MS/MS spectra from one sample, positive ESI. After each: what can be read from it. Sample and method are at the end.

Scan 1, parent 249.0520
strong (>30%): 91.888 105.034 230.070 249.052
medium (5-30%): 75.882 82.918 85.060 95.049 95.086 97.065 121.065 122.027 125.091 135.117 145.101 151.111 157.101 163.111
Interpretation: Composition C11H14KO4+; not identified further. Another ion of the same compound would help confirm this. Much of the strong signal is not assigned to this ion. RT 3.2 min.

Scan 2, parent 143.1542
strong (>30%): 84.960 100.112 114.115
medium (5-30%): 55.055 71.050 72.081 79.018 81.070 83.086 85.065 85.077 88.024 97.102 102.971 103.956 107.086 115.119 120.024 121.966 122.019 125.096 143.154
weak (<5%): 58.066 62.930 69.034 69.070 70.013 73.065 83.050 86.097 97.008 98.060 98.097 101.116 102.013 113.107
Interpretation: Ion C8H19N2+, likely [M+H]+ of C8H18N2; structure open. RT 3.3 min.
Fragment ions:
55.055 C4H7+ (loss of C4H12N2)
72.081 C4H10N+ (loss of C4H9N)
83.086 C6H11+ (loss of C2H8N2)
85.077 C4H9N2+ (loss of C4H10)
97.102 C7H13+ (loss of CH6N2)
100.112 C6H14N+ (loss of C2H5N)
143.154 C8H19N2+ (precursor)

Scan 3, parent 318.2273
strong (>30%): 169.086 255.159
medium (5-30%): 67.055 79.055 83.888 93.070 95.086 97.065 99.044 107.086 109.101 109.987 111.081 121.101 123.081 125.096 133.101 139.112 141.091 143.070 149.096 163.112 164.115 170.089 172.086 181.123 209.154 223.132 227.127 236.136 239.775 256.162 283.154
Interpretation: Ion C16H32NO5+, likely [M+NH4]+ of C16H28O5; structure open. RT 3.3 min.
Fragment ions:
67.055 C5H7+
79.055 C6H7+
93.070 C7H9+
95.086 C7H11+
97.065 C6H9O+
99.044 C5H7O2+
107.086 C8H11+
109.101 C8H13+
111.081 C7H11O+
121.101 C9H13+ (loss of C7H19NO5)
123.081 C8H11O+ (loss of C8H21NO4)
125.096 C8H13O+ (loss of C8H19NO4)
133.101 C10H13+ (loss of C6H19NO5)
139.112 C9H15O+ (loss of C7H17NO4)
141.091 C8H13O2+ (loss of C8H19NO3)
143.070 C7H11O3+ (loss of C9H21NO2)
149.096 C10H13O+ (loss of C6H19NO4)
163.112 C11H15O+ (loss of C5H17NO4)
169.086 C9H13O3+ (loss of C7H19NO2)
209.154 C13H21O2+ (loss of C3H11NO3)
223.132 C13H19O3+ (loss of C3H13NO2)
255.159 C14H23O4+ (loss of C2H9NO)

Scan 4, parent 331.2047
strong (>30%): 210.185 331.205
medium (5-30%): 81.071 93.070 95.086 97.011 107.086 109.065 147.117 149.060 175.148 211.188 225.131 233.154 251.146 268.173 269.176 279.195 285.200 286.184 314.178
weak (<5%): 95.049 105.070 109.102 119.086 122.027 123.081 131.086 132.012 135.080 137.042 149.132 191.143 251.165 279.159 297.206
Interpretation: Ion C16H31N2O3S+, likely [M+H]+ of C16H30N2O3S; structure open. RT 3.3 min.
Fragment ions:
81.071 C6H9+
93.070 C7H9+
95.086 C7H11+
97.011 C5H5S+
107.086 C8H11+
109.065 C7H9O+
109.102 C8H13+
119.086 C9H11+
123.081 C8H11O+
131.086 C10H11+
135.080 C9H11O+ (loss of C7H20N2O2S)
137.042 C8H9S+ (loss of C8H22N2O3)
147.117 C11H15+ (loss of C5H16N2O3S)
149.060 C9H9O2+ (loss of C7H22N2OS)
175.148 C13H19+ (loss of C3H12N2O3S)
191.143 C13H19O+ (loss of C3H12N2O2S)
210.185 C13H24NO+ (loss of C3H7NO2S)
225.131 C13H21OS+ (loss of C3H10N2O2)
233.154 C15H21O2+ (loss of CH10N2OS)
251.146 C15H23OS+ (loss of CH8N2O2)
251.165 C15H23O3+ (loss of CH8N2S)
268.173 C15H26NOS+ (loss of CH5NO2)
285.200 C15H29N2OS+ (loss of CH2O2)
286.184 C15H28NO2S+ (loss of CH3NO)
314.178 C16H28NO3S+ (loss of NH3)
331.205 C16H31N2O3S+ (precursor)

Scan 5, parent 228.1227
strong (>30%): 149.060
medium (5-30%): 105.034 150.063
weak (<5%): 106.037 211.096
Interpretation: Likely 2-(2-Hydroxyethoxy)ethyl benzoate, O=C(OCCOCCO)c1ccccc1 (C11H14O4, [M+NH4]+). RT 3.2 min.
Fragment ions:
105.034 C7H5O+ benzoyl
149.060 C9H9O2+ (*CCOC(=O)c1ccccc1)
Ranked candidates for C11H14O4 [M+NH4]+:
2-(2-Hydroxyethoxy)ethyl benzoate, O=C(OCCOCCO)c1ccccc1: 0.82
not listed: 0.18

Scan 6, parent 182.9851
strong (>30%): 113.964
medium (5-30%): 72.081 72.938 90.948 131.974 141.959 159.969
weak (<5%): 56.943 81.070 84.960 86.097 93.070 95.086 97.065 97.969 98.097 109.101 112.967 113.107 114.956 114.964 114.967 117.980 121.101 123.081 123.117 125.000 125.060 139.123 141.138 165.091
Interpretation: Likely inorganic or metal-containing ion. RT 3.4 min.

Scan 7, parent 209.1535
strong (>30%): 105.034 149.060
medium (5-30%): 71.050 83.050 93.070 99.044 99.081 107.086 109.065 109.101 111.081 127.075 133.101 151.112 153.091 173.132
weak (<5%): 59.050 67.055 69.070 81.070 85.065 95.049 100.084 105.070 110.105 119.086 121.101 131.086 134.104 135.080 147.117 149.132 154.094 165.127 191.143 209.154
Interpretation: Ion C13H21O2+, likely [M+H]+ of C13H20O2; structure open. RT 3.3 min.
Fragment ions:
71.050 C4H7O+ (loss of C9H14O)
81.070 C6H9+ (loss of C7H12O2)
83.050 C5H7O+ (loss of C8H14O)
93.070 C7H9+ (loss of C6H12O2)
99.044 C5H7O2+ (loss of C8H14)
99.081 C6H11O+ (loss of C7H10O)
105.034 C7H5O+ (loss of C6H16O)
107.086 C8H11+ (loss of C5H10O2)
109.065 C7H9O+ (loss of C6H12O)
109.101 C8H13+ (loss of C5H8O2)
111.081 C7H11O+ (loss of C6H10O)
127.075 C7H11O2+ (loss of C6H10)
133.101 C10H13+ (loss of C3H8O2)
151.112 C10H15O+ (loss of C3H6O)
153.091 C9H13O2+ (loss of C4H8)
173.132 C13H17+ (loss of 2 H2O)
209.154 C13H21O2+ (precursor)

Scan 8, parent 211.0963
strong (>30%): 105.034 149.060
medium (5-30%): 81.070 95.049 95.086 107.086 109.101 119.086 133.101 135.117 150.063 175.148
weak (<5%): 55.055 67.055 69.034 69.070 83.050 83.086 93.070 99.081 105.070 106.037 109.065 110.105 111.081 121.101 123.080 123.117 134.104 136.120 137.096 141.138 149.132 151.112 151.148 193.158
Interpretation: Tentatively 2-(2-Hydroxyethoxy)ethyl benzoate, O=C(OCCOCCO)c1ccccc1 (C11H14O4, [M+H]+). RT 3.4 min.
Fragment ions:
81.070 C6H9+ (loss of C5H6O4)
95.049 C6H7O+ (loss of C5H8O3)
95.086 C7H11+ (loss of C4H4O4)
105.034 C7H5O+ (loss of C4H10O3)
107.086 C8H11+ (loss of C3H4O4)
109.101 C8H13+ (loss of C3H2O4)
119.086 C9H11+ (loss of C2H4O4)
133.101 C10H13+ (loss of CH2O4)
137.096 C9H13O+ (loss of C2H2O3)
149.060 C9H9O2+ (loss of C2H6O2)
Ranked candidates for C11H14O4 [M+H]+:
2-(2-Hydroxyethoxy)ethyl benzoate, O=C(OCCOCCO)c1ccccc1: 0.65
not listed: 0.35

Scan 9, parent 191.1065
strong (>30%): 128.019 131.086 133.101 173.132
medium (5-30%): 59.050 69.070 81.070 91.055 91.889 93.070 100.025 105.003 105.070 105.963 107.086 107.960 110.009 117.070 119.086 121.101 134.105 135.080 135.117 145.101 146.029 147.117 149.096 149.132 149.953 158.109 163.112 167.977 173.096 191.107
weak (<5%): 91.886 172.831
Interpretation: Composition C12H15O2+; not identified further. A better scan would help confirm this. RT 3.3 min.
Fragment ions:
59.050 C3H7O+ (loss of C9H8O)
69.070 C5H9+ (loss of C7H6O2)
81.070 C6H9+ (loss of C6H6O2)
91.055 C7H7+ (loss of C5H8O2)
93.070 C7H9+ (loss of C5H6O2)
105.070 C8H9+ (loss of C4H6O2)
107.086 C8H11+ (loss of C4H4O2)
117.070 C9H9+ (loss of C3H6O2)
119.086 C9H11+ (loss of C3H4O2)
121.101 C9H13+ (loss of C3H2O2)
131.086 C10H11+ (loss of C2H4O2)
133.101 C10H13+ (loss of C2H2O2)
135.080 C9H11O+ (loss of C3H4O)
135.117 C10H15+ (loss of C2O2)
145.101 C11H13+ (loss of CH2O2)
147.117 C11H15+ (loss of CO2)
149.096 C10H13O+ (loss of C2H2O)
163.112 C11H15O+ (loss of CO)
173.096 C12H13O+ (loss of H2O)
191.107 C12H15O2+ (precursor)

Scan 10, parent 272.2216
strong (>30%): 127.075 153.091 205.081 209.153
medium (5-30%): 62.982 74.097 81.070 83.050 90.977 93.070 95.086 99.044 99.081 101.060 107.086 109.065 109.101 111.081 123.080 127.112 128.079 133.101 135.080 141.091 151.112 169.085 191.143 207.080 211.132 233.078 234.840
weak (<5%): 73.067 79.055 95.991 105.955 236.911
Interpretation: Tentative composition C15H30NO3+. RT 3.3 min.
Fragment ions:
79.055 C6H7+ (loss of C9H23NO3)
81.070 C6H9+ (loss of C9H21NO3)
83.050 C5H7O+ (loss of C10H23NO2)
93.070 C7H9+ (loss of C8H21NO3)
95.086 C7H11+ (loss of C8H19NO3)
99.044 C5H7O2+ (loss of C10H23NO)
99.081 C6H11O+ (loss of C9H19NO2)
101.060 C5H9O2+ (loss of C10H21NO)
107.086 C8H11+ (loss of C7H19NO3)
109.065 C7H9O+ (loss of C8H21NO2)
109.101 C8H13+ (loss of C7H17NO3)
111.081 C7H11O+ (loss of C8H19NO2)
123.080 C8H11O+ (loss of C7H19NO2)
127.075 C7H11O2+ (loss of C8H19NO)
127.112 C8H15O+ (loss of C7H15NO2)
133.101 C10H13+ (loss of C5H17NO3)
135.080 C9H11O+ (loss of C6H19NO2)
141.091 C8H13O2+ (loss of C7H17NO)
191.143 C13H19O+ (loss of C2H11NO2)
209.153 C13H21O2+ (loss of C2H9NO)

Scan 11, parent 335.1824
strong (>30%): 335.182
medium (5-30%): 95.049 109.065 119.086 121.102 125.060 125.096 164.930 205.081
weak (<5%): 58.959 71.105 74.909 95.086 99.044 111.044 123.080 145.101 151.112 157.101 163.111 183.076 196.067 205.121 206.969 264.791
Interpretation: Tentative composition C17H28NaO5+. RT 3.3 min.
Fragment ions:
95.049 C6H7O+
95.086 C7H11+
99.044 C5H7O2+
109.065 C7H9O+
111.044 C6H7O2+
119.086 C9H11+
121.102 C9H13+
123.080 C8H11O+
125.060 C7H9O2+
125.096 C8H13O+
145.101 C11H13+ (loss of C6H15NaO5)
151.112 C10H15O+ (loss of C7H13NaO4)
157.101 C12H13+ (loss of C5H15NaO5)
163.111 C11H15O+ (loss of C6H13NaO4)
335.182 C17H28NaO5+ (precursor)

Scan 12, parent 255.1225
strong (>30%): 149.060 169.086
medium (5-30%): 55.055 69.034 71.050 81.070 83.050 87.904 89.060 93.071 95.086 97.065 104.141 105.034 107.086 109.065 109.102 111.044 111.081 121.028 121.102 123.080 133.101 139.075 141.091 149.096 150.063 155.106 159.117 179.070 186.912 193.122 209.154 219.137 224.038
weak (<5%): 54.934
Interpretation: Tentatively 2-[2-(2-hydroxyethoxy)ethoxy]ethyl benzoate, O=C(OCCOCCOCCO)c1ccccc1 (C13H18O5, [M+H]+). RT 3.3 min.
Fragment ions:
55.055 C4H7+
69.034 C4H5O+ (loss of C9H14O4)
71.050 C4H7O+ (loss of C9H12O4)
81.070 C6H9+ (loss of C7H10O5)
83.050 C5H7O+ (loss of C8H12O4)
89.060 C4H9O2+ (loss of C9H10O3)
93.071 C7H9+ (loss of C6H10O5)
95.086 C7H11+ (loss of C6H8O5)
97.065 C6H9O+ (loss of C7H10O4)
105.034 C7H5O+ (loss of C6H14O4)
107.086 C8H11+ (loss of C5H8O5)
109.065 C7H9O+ (loss of C6H10O4)
109.102 C8H13+ (loss of C5H6O5)
111.044 C6H7O2+ (loss of C7H12O3)
111.081 C7H11O+ (loss of C6H8O4)
121.028 C7H5O2+ (loss of C6H14O3)
121.102 C9H13+ (loss of C4H6O5)
123.080 C8H11O+ (loss of C5H8O4)
133.101 C10H13+ (loss of C3H6O5)
139.075 C8H11O2+ (loss of C5H8O3)
141.091 C8H13O2+ (loss of C5H6O3)
149.060 C9H9O2+ (loss of C4H10O3)
149.096 C10H13O+ (loss of C3H6O4)
155.106 C9H15O2+ (loss of C4H4O3)
159.117 C12H15+ (loss of CH4O5)
169.086 C9H13O3+ (loss of C4H6O2)
179.070 C10H11O3+ (loss of C3H8O2)
193.122 C12H17O2+ (loss of CH2O3)
Ranked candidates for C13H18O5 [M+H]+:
2-[2-(2-hydroxyethoxy)ethoxy]ethyl benzoate, O=C(OCCOCCOCCO)c1ccccc1: 0.55
not listed: 0.45

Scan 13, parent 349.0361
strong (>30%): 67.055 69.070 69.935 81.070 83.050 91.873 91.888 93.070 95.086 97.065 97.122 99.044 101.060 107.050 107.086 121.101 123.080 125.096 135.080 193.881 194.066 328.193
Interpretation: Composition C12H14KN4O4S+; not identified further. Another ion of the same compound would help confirm this. RT 3.4 min.
Fragment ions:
67.055 C5H7+
69.070 C5H9+
81.070 C6H9+
83.050 C5H7O+
93.070 C7H9+
95.086 C7H11+
97.065 C6H9O+
99.044 C5H7O2+
101.060 C5H9O2+
107.050 C7H7O+
107.086 C8H11+
121.101 C9H13+
123.080 C8H11O+
125.096 C8H13O+
135.080 C9H11O+

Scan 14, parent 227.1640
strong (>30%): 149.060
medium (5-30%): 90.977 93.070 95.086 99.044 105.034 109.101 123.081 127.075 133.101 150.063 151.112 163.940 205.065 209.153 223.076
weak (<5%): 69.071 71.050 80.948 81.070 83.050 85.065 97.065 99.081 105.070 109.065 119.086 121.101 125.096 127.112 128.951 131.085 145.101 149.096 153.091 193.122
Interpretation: Ion C13H23O3+, likely [M+H]+ of C13H22O3; structure open. Much of the strong signal is not assigned to this ion. RT 3.3 min.

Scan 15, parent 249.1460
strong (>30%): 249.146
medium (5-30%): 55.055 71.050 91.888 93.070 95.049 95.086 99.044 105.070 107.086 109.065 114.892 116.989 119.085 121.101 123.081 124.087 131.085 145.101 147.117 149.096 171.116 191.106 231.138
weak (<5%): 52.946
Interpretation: Ion C13H22NaO3+, likely [M+Na]+ of C13H22O3; structure open. Another ion of the same compound would help confirm this. RT 3.3 min.
Fragment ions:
55.055 C4H7+ (loss of C9H15NaO3)
71.050 C4H7O+ (loss of C9H15NaO2)
93.070 C7H9+ (loss of C6H13NaO3)
95.049 C6H7O+ (loss of C7H15NaO2)
95.086 C7H11+ (loss of C6H11NaO3)
99.044 C5H7O2+ (loss of C8H15NaO)
105.070 C8H9+ (loss of C5H13NaO3)
107.086 C8H11+ (loss of C5H11NaO3)
109.065 C7H9O+ (loss of C6H13NaO2)
119.085 C9H11+ (loss of C4H11NaO3)
121.101 C9H13+ (loss of C4H9NaO3)
123.081 C8H11O+ (loss of C5H11NaO2)
131.085 C10H11+ (loss of C3H11NaO3)
145.101 C11H13+ (loss of C2H9NaO3)
147.117 C11H15+ (loss of C2H7NaO3)
149.096 C10H13O+ (loss of C3H9NaO2)
171.116 C13H15+ (loss of H7NaO3)
249.146 C13H22NaO3+ (precursor)

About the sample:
Organism: Homo sapiens
Instrument: Q Exactive
Study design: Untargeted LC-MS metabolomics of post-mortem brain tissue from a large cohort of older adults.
This injection: material: brain tissue
Title: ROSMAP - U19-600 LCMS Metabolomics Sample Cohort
Tags: brain
Repository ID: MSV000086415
